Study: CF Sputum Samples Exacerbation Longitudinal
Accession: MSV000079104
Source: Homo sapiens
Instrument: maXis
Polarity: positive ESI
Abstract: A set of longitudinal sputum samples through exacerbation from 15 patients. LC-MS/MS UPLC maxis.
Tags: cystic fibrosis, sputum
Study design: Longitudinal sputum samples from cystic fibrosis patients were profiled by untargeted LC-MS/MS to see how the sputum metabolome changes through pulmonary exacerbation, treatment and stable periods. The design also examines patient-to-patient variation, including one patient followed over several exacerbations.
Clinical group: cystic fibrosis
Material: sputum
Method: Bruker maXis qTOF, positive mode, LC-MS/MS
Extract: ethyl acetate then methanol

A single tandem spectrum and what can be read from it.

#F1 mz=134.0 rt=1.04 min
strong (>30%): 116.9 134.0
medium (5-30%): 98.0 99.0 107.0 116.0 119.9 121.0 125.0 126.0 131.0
Likely inorganic or metal-containing ion. A better scan would help confirm this. (p = 0.73)
